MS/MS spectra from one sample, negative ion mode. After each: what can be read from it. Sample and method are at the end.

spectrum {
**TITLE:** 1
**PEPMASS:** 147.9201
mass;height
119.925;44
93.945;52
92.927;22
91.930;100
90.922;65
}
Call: Likely inorganic or metal-containing ion. Confidence 0.80. Retention 22.8 min. Energy setting: 21.5.

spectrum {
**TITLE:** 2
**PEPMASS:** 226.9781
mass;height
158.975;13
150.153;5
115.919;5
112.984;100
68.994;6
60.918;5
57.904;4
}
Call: Likely inorganic or metal-containing ion. A better scan would help confirm this. Confidence 0.76. Retention 22.9 min. Energy setting: 21.5.

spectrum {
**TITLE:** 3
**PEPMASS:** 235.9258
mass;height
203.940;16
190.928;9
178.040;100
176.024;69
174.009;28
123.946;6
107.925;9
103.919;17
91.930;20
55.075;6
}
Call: Likely inorganic or metal-containing ion. A better scan would help confirm this. Confidence 0.78. The spectrum may be mixed. Retention 22.8 min. Energy setting: 21.5.

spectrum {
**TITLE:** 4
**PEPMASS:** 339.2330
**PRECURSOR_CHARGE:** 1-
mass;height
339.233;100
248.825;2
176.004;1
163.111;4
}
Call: Best ion formula, uncertain: C23H31O2-. Retention 22.8 min. Energy setting: 21.5.

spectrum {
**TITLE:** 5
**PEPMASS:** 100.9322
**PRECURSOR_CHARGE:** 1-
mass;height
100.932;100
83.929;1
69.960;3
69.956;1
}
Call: Likely inorganic or metal-containing ion. A better scan would help confirm this. Confidence 0.77. Retention 22.8 min. Energy setting: 21.5.

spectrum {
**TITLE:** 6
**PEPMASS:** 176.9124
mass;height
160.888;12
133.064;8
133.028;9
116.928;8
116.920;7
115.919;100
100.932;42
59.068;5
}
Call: Likely inorganic or metal-containing ion. Confidence 0.80. Retention 22.8 min. Energy setting: 21.5.

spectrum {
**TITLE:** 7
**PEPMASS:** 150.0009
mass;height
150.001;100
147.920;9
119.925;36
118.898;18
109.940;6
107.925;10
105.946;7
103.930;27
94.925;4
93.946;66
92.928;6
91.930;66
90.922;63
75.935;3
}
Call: Likely inorganic or metal-containing ion. Confidence 0.80. The spectrum may be mixed. Retention 22.8 min. Energy setting: 21.5.

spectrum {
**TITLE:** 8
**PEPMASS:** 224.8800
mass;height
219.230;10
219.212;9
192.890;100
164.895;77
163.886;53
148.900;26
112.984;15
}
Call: Likely inorganic or metal-containing ion. Confidence 0.80. Retention 22.7 min. Energy setting: 21.5.

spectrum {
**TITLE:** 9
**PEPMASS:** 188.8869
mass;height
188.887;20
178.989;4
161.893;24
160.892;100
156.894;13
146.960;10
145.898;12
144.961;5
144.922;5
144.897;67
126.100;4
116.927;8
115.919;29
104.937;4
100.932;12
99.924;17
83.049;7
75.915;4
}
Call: Likely inorganic or metal-containing ion. Confidence 0.80. Retention 22.8 min. Energy setting: 21.5.

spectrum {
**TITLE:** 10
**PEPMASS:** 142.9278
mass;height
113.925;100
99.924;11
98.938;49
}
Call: Likely inorganic or metal-containing ion. Confidence 0.80. Retention 22.8 min. Energy setting: 21.5.

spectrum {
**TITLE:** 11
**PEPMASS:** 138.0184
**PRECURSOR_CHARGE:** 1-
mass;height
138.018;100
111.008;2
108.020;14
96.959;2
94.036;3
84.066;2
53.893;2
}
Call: Likely inorganic or metal-containing ion. A better scan would help confirm this. Confidence 0.78. Retention 22.8 min. Energy setting: 21.5.

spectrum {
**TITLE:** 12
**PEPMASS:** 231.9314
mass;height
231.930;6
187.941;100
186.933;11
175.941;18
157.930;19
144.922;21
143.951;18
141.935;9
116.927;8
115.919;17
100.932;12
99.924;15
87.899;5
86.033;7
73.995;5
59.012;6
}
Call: Likely inorganic or metal-containing ion. Confidence 0.80. Retention 22.9 min. Energy setting: 21.5.

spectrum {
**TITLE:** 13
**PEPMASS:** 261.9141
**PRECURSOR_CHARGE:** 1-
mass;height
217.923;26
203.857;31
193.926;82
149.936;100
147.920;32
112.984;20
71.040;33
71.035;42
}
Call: Likely inorganic or metal-containing ion. Confidence 0.80. Retention 22.7 min. Energy setting: 21.5.

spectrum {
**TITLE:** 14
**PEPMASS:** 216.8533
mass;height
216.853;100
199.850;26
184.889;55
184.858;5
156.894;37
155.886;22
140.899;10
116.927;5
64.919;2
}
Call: Likely inorganic or metal-containing ion. Confidence 0.80. The spectrum may be mixed. Retention 22.9 min. Energy setting: 21.5.

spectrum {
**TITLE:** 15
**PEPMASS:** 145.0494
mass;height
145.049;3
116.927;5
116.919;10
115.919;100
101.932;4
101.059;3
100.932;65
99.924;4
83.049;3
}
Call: Likely inorganic or metal-containing ion. Confidence 0.80. The spectrum may be mixed. Retention 22.8 min. Energy setting: 21.5.

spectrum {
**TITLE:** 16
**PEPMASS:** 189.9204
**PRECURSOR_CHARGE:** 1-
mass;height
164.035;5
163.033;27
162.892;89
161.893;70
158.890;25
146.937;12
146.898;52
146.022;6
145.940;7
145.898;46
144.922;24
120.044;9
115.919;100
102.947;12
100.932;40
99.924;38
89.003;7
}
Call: Likely inorganic or metal-containing ion. Confidence 0.80. Retention 22.8 min. Energy setting: 21.5.

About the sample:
Organism: Solanum lycopersicum
MS platform: Thermo Q Exactive Plus Orbitrap
Treatment: control (no waterlogging)
Material: roots
Extract: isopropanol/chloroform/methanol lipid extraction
Strain: Moneymaker
Method: C30 reversed phase, negative mode
Title: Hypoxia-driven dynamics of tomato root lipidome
